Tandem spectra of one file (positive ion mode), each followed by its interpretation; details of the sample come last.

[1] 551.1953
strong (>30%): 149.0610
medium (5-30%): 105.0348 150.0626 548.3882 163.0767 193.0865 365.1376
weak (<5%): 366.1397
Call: Ion formula probably C30H31O10+. This scan alone may not settle the call. RT 6.6 min.

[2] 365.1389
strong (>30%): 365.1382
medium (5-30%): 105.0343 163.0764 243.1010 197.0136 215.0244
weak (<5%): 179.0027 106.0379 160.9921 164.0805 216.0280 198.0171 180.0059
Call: [M+Na]+ of C20H22O5; best candidate, uncertain: Di(propylene glycol) dibenzoate, CC(COCC(C)OC(=O)c1ccccc1)OC(=O)c1ccccc1. Likely class: Benzene and substituted derivatives. RT 6.7 min.
Annotated peaks: 105.0343: C7H5O+; 163.0764: C10H11O2+; 243.1010: C15H15O3+; 365.1382: precursor
Chance of each structure for C20H22O5 [M+Na]+: Di(propylene glycol) dibenzoate, CC(COCC(C)OC(=O)c1ccccc1)OC(=O)c1ccccc1: 0.55; 2-(2-benzoyloxypropoxy)propyl benzoate, CC(COC(=O)c1ccccc1)OCC(C)OC(=O)c1ccccc1: 0.16; 2-(1-benzoyloxypropan-2-yloxy)propyl benzoate, CC(COC(=O)c1ccccc1)OC(C)COC(=O)c1ccccc1: 0.07; other: 0.22

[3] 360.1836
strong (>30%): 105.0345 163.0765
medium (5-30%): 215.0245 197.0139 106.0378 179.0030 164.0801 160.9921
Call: [M+NH4]+ of C20H22O5; best candidate, uncertain: Di(propylene glycol) dibenzoate, CC(COCC(C)OC(=O)c1ccccc1)OC(=O)c1ccccc1. Likely class: Benzene and substituted derivatives. RT 6.7 min.
Annotated peaks: 105.0345: C7H5O+
Chance of each structure for C20H22O5 [M+NH4]+: Di(propylene glycol) dibenzoate, CC(COCC(C)OC(=O)c1ccccc1)OC(=O)c1ccccc1: 0.62; 2-(2-benzoyloxypropoxy)propyl benzoate, CC(COC(=O)c1ccccc1)OCC(C)OC(=O)c1ccccc1: 0.14; 2-(1-benzoyloxypropan-2-yloxy)propyl benzoate, CC(COC(=O)c1ccccc1)OC(C)COC(=O)c1ccccc1: 0.06; 3-(3-benzoyloxypropoxy)propyl benzoate, O=C(OCCCOCCCOC(=O)c1ccccc1)c1ccccc1: 0.04; other: 0.14

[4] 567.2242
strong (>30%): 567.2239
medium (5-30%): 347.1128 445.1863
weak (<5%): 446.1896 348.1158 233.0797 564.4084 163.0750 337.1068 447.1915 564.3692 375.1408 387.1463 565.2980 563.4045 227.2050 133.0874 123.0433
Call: Ion formula probably C29H36NaO10+. This scan alone may not settle the call. RT 7.0 min.
Annotated peaks: 163.0750: C10H11O2+; 347.1128: C18H19O7+; 375.1408: C18H24NaO7+; 387.1463: C21H23O7+; 567.2239: precursor

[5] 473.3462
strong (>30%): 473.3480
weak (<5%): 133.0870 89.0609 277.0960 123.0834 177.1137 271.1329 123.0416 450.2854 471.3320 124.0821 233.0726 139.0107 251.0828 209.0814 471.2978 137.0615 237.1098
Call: Ion formula probably C24H50NaO7+. This ion alone may not settle the call. RT 7.1 min.

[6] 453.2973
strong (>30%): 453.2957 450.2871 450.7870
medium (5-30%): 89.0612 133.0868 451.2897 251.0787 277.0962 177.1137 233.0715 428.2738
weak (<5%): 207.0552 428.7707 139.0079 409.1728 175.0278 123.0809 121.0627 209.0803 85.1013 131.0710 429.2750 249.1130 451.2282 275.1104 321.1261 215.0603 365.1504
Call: Fragments with one fitting formula: 133.0868 C6H13O3+, 123.0809 C8H11O+, 85.1013 C6H13+. RT 7.1 min.

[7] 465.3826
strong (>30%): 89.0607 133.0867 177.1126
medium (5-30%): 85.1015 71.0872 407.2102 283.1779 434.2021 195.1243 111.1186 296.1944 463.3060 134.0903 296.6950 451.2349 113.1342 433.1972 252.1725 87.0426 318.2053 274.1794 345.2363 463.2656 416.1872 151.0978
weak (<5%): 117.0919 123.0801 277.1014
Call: Fragments with one fitting formula: 133.0867 C6H13O3+, 89.0607 C4H9O2+, 85.1015 C6H13+. RT 7.3 min.

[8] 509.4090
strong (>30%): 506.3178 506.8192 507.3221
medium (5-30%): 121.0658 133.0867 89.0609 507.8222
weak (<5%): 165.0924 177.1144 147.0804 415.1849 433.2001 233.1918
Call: Fragments with one fitting formula: 133.0867 C6H13O3+, 121.0658 C8H9O+. RT 7.4 min.

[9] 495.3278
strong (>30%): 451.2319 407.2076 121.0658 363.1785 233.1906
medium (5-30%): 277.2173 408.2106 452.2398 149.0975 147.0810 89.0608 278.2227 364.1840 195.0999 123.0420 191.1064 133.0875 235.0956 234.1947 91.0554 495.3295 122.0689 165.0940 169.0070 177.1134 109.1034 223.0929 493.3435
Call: Fragments with one fitting formula: 121.0658 C8H9O+. RT 7.4 min.

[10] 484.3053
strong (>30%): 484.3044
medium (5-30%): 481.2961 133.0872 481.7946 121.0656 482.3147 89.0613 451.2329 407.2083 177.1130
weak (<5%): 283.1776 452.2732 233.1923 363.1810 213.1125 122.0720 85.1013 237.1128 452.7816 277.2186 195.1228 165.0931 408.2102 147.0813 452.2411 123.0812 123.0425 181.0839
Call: Fragments with one fitting formula: 123.0812 C8H11O+, 121.0656 C8H9O+, 85.1013 C6H13+. RT 7.4 min.

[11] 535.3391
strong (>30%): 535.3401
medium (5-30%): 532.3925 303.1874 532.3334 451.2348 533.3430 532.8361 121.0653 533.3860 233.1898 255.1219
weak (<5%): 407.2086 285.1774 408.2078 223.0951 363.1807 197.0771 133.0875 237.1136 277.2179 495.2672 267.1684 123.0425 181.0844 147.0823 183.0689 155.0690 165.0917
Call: Fragments with one fitting formula: 121.0653 C8H9O+. RT 7.6 min.

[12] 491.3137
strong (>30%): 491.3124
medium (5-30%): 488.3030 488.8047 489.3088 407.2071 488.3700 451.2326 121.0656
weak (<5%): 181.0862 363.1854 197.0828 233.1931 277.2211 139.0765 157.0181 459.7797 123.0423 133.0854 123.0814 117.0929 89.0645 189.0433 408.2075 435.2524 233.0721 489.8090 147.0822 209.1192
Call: Fragments with one fitting formula: 123.0814 C8H11O+, 121.0656 C8H9O+. RT 7.7 min.

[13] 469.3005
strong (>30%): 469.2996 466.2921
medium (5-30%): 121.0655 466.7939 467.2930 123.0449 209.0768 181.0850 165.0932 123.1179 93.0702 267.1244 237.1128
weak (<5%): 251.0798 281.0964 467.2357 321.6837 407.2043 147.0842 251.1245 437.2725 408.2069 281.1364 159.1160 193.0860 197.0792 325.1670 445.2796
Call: Fragments with one fitting formula: 123.0449 C7H7O2+, 121.0655 C8H9O+, 93.0702 C7H9+. RT 7.7 min.

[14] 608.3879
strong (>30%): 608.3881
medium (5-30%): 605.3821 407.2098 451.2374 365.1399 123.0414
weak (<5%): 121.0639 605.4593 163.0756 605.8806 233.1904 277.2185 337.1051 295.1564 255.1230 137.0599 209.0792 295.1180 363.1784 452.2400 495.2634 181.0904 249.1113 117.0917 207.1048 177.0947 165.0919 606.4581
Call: Fragments with one fitting formula: 165.0919 C10H13O2+, 117.0917 C6H13O2+. RT 7.8 min.

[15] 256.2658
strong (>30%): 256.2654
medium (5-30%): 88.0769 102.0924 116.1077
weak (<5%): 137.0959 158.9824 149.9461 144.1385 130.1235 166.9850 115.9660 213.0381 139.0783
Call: Fragments with one fitting formula: 130.1235 C7H16NO+, 116.1077 C6H14NO+, 102.0924 C5H12NO+. RT 7.8 min.

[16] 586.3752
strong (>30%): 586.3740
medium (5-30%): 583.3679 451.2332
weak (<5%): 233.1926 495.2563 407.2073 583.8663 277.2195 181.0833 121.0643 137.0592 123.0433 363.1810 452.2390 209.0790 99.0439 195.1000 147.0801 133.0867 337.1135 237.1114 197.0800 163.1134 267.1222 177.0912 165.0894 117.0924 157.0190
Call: Fragments with one fitting formula: 133.0867 C6H13O3+. RT 7.8 min.

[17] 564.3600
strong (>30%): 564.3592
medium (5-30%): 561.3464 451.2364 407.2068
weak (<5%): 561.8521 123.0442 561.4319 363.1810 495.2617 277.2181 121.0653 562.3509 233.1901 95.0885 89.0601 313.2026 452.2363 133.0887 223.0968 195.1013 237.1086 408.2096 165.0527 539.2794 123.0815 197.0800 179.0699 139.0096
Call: Fragments with one fitting formula: 123.0815 C8H11O+, 121.0653 C8H9O+, 89.0601 C4H9O2+. RT 7.8 min.

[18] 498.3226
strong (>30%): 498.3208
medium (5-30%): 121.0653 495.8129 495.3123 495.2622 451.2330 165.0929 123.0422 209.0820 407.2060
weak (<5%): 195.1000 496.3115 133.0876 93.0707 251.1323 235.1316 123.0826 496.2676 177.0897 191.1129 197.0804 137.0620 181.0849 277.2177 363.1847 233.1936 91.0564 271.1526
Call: Fragments with one fitting formula: 121.0653 C8H9O+, 93.0707 C7H9+. RT 7.9 min.

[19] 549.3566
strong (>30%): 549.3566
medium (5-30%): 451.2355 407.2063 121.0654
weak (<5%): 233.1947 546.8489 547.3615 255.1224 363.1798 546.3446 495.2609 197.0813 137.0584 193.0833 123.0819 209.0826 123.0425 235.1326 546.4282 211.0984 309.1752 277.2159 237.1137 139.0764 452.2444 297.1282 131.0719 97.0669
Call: Fragments with one fitting formula: 139.0764 C8H11O2+, 121.0654 C8H9O+. RT 8.1 min.

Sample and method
Species: Homo sapiens
Instrument: maXis
Clinical group: preterm infant
Material: infant stool
Method: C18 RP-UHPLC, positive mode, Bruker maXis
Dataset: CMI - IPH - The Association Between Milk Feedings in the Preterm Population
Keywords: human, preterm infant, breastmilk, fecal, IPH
